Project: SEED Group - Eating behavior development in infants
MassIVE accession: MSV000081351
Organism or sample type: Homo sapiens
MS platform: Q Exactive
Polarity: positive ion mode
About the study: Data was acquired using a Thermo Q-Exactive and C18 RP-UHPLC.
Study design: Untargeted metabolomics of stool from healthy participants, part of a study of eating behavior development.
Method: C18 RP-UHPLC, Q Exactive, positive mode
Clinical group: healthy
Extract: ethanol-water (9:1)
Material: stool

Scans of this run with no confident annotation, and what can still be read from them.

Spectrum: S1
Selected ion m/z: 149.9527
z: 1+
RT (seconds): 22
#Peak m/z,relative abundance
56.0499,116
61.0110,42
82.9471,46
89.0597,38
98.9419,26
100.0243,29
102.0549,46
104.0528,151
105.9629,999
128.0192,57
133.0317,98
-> Mass differences fit CO2 to 105.9629. Formula: undetermined. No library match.

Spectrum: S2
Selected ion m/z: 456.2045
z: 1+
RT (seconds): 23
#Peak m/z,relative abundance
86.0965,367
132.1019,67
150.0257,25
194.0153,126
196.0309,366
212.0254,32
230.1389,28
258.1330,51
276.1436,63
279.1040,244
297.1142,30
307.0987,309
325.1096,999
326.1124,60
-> Tentative composition C18H34NO12+. A better scan would help confirm this. Much of the strong signal is not assigned to this ion.

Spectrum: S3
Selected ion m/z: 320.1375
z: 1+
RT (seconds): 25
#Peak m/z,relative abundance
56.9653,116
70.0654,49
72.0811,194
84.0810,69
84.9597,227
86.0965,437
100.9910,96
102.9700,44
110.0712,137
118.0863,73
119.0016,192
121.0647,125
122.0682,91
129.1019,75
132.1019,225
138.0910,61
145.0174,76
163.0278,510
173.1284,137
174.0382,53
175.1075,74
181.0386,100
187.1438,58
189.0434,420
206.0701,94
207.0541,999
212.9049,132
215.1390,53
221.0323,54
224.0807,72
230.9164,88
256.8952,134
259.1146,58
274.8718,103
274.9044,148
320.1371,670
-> By mass alone: 132.1019 C6H14NO2+, 121.0647 C8H9O+, 118.0863 C5H12NO2+, 110.0712 C5H8N3+, 86.0965 C5H12N+, 84.0810 C5H10N+, 72.0811 C4H10N+. Commonly read as 86.0965 (leucine or isoleucine immonium), though other structures fit. Formula: undetermined. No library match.

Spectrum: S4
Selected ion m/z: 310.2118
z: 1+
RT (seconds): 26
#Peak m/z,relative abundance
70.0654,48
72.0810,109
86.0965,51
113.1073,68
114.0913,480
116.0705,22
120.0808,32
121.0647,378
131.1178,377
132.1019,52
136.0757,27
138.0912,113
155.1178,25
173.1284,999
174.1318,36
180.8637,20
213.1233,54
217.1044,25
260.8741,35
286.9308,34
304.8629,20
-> Ion C16H28N3O3+, likely [M+H]+ of C16H27N3O3; structure open. A better scan would help confirm this.

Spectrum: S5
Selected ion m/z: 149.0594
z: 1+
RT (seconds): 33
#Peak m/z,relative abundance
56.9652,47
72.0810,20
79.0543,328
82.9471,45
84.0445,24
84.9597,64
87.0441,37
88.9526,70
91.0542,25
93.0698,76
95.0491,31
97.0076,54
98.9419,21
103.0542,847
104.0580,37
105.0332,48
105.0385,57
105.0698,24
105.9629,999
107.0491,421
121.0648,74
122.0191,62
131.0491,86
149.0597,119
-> Mass differences fit C2H2O to 107.0491, CH2O2 to 103.0542. Ion C9H9O2+, likely [M+H]+ of C9H8O2; structure open.

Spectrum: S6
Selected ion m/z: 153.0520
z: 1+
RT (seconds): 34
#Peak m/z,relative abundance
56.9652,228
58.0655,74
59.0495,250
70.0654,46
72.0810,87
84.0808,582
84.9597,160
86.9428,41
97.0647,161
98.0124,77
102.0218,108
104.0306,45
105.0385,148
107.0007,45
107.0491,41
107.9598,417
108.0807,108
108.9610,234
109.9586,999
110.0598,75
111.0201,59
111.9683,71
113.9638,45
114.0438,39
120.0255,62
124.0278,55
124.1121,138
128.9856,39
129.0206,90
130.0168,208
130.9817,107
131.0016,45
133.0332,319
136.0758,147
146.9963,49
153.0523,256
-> By mass alone: 97.0647 C6H9O+, 59.0495 C3H7O+. Formula: undetermined. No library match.

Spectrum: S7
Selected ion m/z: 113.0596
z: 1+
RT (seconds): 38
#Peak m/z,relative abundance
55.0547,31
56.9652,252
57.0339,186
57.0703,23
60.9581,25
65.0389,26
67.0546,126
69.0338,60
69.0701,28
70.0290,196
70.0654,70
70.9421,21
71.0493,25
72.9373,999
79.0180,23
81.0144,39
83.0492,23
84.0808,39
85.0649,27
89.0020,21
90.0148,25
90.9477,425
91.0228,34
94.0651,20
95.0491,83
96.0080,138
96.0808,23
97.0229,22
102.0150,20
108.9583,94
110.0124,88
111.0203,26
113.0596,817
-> Mass differences fit CH2O2 to 67.0546. Tentative composition C6H9O2+. May be an in-source fragment.

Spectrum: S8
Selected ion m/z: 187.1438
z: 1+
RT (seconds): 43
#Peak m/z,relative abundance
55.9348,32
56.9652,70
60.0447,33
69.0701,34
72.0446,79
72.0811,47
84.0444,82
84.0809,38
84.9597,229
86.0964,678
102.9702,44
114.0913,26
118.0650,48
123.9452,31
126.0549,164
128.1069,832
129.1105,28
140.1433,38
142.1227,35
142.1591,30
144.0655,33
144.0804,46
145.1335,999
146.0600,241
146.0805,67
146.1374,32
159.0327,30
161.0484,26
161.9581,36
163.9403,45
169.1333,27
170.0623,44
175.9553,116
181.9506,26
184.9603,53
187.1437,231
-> Mass differences fit C2H2O to 145.1335. [M+H]+ of C9H18N2O2, probably N-(5-acetamidopentyl)acetamide, CC(=O)NCCCCCNC(C)=O.
Ranked candidates for C9H18N2O2 [M+H]+: 0.76 N-(5-acetamidopentyl)acetamide, CC(=O)NCCCCCNC(C)=O | 0.24 something else

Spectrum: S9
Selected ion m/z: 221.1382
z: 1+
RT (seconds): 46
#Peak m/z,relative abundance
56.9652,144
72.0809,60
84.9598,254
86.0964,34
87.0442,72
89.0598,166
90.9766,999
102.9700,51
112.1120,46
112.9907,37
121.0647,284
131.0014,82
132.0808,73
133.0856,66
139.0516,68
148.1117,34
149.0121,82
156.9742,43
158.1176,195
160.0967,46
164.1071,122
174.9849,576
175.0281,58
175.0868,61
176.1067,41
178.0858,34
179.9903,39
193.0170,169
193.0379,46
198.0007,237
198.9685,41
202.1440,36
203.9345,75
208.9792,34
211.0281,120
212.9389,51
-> The ion is C10H21O5+. This ion alone may not settle the call. Much of the strong signal is not assigned to this ion.

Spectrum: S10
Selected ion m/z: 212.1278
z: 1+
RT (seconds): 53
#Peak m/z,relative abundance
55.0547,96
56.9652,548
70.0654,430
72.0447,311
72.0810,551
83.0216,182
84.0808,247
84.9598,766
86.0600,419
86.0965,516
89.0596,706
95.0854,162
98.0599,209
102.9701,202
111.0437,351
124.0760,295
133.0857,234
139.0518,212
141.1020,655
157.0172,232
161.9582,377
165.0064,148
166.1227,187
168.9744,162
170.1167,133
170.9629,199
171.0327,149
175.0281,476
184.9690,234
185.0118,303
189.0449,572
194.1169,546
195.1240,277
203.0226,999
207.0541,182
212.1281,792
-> Mass differences fit H2O to 194.1169, C2H2O to 170.1167, CH2O2 to 166.1227. Ion C11H18NO3+, likely [M+H]+ of C11H17NO3; structure open.

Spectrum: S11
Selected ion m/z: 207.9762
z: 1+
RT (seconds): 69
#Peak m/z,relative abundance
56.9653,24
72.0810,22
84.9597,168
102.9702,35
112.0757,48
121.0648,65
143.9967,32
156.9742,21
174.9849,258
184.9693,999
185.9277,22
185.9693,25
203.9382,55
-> Likely inorganic or metal-containing ion.

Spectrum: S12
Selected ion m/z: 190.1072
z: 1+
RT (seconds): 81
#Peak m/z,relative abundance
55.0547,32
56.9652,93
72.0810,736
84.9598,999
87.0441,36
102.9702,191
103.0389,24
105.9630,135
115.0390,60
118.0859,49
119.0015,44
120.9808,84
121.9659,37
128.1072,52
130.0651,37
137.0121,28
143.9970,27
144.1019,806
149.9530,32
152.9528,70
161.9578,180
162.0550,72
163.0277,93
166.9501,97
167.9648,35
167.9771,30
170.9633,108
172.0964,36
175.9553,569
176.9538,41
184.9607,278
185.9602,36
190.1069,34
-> Mass differences fit CH2O2 to 144.1019. The ion is C8H16NO4+. Much of the strong signal is not assigned to this ion.

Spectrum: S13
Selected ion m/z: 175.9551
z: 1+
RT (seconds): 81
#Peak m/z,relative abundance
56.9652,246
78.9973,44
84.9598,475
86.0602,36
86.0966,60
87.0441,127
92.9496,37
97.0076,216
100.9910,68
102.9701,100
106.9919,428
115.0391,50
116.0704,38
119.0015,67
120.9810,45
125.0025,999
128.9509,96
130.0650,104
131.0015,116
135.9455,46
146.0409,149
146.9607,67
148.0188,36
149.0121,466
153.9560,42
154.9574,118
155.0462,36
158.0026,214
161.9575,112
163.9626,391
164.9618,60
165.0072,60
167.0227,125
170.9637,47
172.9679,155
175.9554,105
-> Formula: undetermined. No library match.

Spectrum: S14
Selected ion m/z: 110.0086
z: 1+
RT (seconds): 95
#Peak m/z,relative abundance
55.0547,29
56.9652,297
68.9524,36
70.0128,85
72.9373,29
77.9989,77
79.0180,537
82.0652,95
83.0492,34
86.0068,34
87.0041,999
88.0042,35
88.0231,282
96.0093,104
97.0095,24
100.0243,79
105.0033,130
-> Likely magnesium adduct ion: MgC3H4NO2+.

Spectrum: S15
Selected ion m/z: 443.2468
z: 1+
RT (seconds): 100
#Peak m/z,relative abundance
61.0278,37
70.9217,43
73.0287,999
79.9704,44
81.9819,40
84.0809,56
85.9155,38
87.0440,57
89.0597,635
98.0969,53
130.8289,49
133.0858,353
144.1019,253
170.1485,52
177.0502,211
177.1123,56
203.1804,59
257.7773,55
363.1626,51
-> Ion C19H39O11+, likely [M+H]+ of C19H38O11; structure open.
Ranked candidates for C19H38O11 [M+H]+: 0.17 O=COCCOCCOCCOCCOCCOCCOCCOCCOCCO (in silico) | 0.05 O=C(O)CCOCCOCCOCCOCCOCCOCCOCCOCCO | 0.78 something else

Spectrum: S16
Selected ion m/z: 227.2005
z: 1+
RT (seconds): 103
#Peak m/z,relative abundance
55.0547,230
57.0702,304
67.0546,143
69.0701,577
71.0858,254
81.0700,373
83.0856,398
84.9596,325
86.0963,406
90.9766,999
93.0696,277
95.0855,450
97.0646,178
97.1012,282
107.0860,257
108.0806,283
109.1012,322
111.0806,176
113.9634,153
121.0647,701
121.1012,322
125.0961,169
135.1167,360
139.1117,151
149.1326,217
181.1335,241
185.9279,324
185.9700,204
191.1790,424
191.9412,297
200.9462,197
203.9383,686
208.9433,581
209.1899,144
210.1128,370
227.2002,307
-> Mass differences fit H2O to 209.1899, 2 H2O to 191.1790. By mass alone: 109.1012 C8H13+, 97.1012 C7H13+, 95.0855 C7H11+, 83.0856 C6H11+, 81.0700 C6H9+, 71.0858 C5H11+, 69.0701 C5H9+, 57.0702 C4H9+. Formula: undetermined. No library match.
